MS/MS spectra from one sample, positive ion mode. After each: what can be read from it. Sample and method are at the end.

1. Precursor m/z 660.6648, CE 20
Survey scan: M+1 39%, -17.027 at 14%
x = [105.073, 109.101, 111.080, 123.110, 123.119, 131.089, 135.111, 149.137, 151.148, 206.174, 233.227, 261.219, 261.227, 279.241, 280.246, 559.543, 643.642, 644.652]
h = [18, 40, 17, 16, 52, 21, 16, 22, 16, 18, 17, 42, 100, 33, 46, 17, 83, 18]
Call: Small ions: 151.148 C11H19+, 109.101 C8H13+. No formula scored well. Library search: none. RT 9.1 min.

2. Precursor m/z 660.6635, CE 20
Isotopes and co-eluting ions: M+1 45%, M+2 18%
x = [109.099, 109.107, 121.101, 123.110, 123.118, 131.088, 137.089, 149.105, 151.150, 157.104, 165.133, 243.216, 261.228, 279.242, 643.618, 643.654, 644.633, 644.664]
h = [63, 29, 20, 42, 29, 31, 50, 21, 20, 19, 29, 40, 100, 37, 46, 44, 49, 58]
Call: Small ions: 121.101 C9H13+. No formula scored well. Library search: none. RT 9.1 min.

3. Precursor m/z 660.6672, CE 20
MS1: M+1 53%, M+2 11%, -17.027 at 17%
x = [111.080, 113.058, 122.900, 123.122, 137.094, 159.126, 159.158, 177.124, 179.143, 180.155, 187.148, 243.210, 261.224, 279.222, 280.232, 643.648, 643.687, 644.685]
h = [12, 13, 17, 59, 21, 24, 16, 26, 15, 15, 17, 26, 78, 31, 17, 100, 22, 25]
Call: No formula scored well. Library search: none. RT 9.1 min.

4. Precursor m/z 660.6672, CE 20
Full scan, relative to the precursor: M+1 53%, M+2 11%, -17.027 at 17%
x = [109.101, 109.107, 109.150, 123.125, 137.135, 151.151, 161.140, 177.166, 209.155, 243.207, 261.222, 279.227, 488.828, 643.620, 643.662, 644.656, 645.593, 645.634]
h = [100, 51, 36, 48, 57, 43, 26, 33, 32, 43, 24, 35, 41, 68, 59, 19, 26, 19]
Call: Small ions: 161.140 C6H17N4O+, 109.101 C8H13+. No formula scored well. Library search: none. RT 9.1 min.

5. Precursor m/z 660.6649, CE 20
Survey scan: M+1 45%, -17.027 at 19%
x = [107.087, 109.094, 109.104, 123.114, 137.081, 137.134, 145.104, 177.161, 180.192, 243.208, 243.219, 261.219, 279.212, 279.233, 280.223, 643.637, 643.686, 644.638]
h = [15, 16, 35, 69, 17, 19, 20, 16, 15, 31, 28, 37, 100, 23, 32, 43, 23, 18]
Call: Best ion formula, uncertain: C44H86NO2+. Some main peaks are unassigned, so the spectrum may be mixed. RT 9.1 min.

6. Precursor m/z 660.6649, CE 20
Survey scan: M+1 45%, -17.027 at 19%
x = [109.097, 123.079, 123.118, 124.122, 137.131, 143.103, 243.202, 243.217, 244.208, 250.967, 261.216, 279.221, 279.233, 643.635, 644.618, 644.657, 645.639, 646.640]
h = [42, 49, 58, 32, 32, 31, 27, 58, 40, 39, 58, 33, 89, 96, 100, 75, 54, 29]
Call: No formula scored well. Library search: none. RT 9.1 min.

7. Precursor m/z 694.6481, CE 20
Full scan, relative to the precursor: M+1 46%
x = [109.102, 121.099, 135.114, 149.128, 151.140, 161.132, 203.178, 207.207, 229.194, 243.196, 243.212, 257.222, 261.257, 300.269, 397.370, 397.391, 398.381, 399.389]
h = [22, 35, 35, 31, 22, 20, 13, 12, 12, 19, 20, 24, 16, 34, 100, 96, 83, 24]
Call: Ion formula C47H84NO2+; adduct and structure open. A better scan would help confirm this. RT 9.4 min.

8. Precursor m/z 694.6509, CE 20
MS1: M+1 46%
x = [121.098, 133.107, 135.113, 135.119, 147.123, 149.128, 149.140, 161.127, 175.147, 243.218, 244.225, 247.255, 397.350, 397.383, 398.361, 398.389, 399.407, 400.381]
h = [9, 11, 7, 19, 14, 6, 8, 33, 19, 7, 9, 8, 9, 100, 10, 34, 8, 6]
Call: Ion C47H84NO2+, likely [M+NH4]+ of C47H80O2; structure open. Class: Steroids and steroid derivatives. Estimated probability 0.94. RT 9.4 min.
Assigned peaks: 397.383 = C29H49+
Chance of each structure for C47H80O2 [M+NH4]+: 0.14 CCCCCCC=CC=CCCCCCCCC(=O)OC1CCC2(C)C(=CCC3C2CCC2(C)C(C(C)CCC(CC)C(C)C)CCC32)C1 | 0.13 CC=C(CCC(C)C1CCC2C3CC=C4CC(OC(=O)CCCCCCCC=CCCCCCCCC)CCC4(C)C3CCC12C)C(C)C | 0.12 SE 29:1/18:2, CCCCCC=CCC=CCCCCCCCC(=O)OC1CCC2(C)C(=CCC3C2CCC2(C)C(C(C)CCC(CC)C(C)C)CCC32)C1 | 0.07 CCCCCCCCCC=CCCCCCCCC(=O)OC1CCC2(C)C(=CCC3C2CCC2(C)C(C(C)C=CC(C)C(C)C)CCC32)C1 | 0.04 CCCCCCCCCC=CC=CCCCCCC(=O)OC1CCC2(C)C(=CCC3C2CCC2(C)C(C(C)CCC(C)C(C)C)CCC32)C1 | 0.50 other

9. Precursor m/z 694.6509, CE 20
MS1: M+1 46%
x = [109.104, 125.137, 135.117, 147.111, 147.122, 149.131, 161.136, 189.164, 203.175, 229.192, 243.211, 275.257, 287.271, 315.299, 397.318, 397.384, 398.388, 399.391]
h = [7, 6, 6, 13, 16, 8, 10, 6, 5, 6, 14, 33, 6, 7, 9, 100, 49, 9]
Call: Likely SE 29:1/18:2, CCCCCC=CC=CCCCCCCCCC(=O)OC1CCC2(C)C(=CCC3C2CCC2(C)C(C(C)CCC(CC)C(C)C)CCC32)C1 or a close isomer (C47H80O2, [M+NH4]+). Class: Steroids and steroid derivatives. Estimated probability 0.75. RT 9.4 min.
Assigned peaks: 397.384 = C29H49+ | 243.211 = C18H27+ | 189.164 = C14H21+ | 135.117 = C10H15+
Chance of each structure for C47H80O2 [M+NH4]+: 0.19 SE 29:1/18:2, CCCCCC=CCC=CCCCCCCCC(=O)OC1CCC2(C)C(=CCC3C2CCC2(C)C(C(C)CCC(CC)C(C)C)CCC32)C1 | 0.11 CCCCCCC=CC=CCCCCCCCC(=O)OC1CCC2(C)C(=CCC3C2CCC2(C)C(C(C)CCC(CC)C(C)C)CCC32)C1 | 0.08 CC=C(CCC(C)C1CCC2C3CC=C4CC(OC(=O)CCCCCCCC=CCCCCCCCC)CCC4(C)C3CCC12C)C(C)C | 0.05 CCCCCCCCCC=CCCCCCCCC(=O)OC1CCC2(C)C(=CCC3C2CCC2(C)C(C(C)C=CC(C)C(C)C)CCC32)C1 | 0.57 other

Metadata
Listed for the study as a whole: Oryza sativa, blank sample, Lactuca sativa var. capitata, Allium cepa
Mass spectrometer: Waters Xevo G2 Q-Tof
This injection: organism: Lactuca sativa var. capitata; tissue: leaf, stem
Study: Food lipidomics for 155 agricultural plant products
